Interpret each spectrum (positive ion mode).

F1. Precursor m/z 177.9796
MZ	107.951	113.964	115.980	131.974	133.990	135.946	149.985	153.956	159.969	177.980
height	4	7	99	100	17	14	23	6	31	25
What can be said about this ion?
Reads as inorganic or metal-containing ion. Retention 4.4 min.

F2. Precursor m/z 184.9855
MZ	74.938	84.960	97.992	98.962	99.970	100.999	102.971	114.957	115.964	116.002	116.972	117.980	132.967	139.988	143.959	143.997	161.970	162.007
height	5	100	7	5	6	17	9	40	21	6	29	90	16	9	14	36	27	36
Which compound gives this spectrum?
Reads as inorganic or metal-containing ion. Retention 4.4 min.

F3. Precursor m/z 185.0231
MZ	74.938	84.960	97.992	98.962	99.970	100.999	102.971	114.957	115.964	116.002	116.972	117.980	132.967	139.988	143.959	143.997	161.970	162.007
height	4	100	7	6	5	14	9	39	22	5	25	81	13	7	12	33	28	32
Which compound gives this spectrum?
Reads as inorganic or metal-containing ion. Retention 4.4 min.

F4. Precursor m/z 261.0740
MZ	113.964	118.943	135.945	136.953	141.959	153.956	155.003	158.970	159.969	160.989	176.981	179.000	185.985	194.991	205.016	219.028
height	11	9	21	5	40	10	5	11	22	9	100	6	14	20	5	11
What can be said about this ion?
Probably not a sample metabolite as such: iron adduct ion, FeC6H20N3O3Na+. Retention 4.4 min.

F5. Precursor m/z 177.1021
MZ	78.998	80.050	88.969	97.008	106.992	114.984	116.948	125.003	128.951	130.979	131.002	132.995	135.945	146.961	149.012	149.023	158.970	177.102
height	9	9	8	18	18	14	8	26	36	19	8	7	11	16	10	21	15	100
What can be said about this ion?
Ion formula probably C10H13N2O+. Retention 4.4 min.

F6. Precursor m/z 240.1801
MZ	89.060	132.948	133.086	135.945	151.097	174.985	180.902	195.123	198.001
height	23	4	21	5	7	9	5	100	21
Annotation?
Tentatively 3,6,9,12-Tetraoxatetradecan-1-ol, CCOCCOCCOCCOCCO or a related isomer (C10H22O5, [M+NH4]+). Likely class: Organooxygen compounds. Retention 4.4 min.
Ranked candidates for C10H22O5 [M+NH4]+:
0.41 3,6,9,12-Tetraoxatetradecan-1-ol, CCOCCOCCOCCOCCO
0.59 other
Fragment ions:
89.060 C4H9O2+
151.097 C6H15O4+ (loss of C4H11NO)
195.123 C8H19O5+ (loss of C2H7N)

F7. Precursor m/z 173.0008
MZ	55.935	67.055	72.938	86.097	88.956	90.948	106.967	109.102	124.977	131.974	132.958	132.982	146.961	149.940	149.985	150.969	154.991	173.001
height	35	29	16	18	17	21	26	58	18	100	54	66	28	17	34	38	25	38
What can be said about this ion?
Reads as inorganic or metal-containing ion. Retention 4.4 min.

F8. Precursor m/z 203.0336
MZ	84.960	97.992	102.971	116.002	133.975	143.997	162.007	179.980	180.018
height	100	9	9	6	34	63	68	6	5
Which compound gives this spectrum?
Probably not a sample metabolite as such: calcium adduct ion, CaC5H11N2O4+. Retention 4.5 min.

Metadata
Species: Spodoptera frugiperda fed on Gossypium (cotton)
Instrument: Q Exactive
Preparation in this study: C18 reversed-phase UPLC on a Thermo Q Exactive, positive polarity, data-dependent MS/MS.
Material: larval faeces
Method: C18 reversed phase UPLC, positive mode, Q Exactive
Title: Massive Cotton pos gutcontent faeces
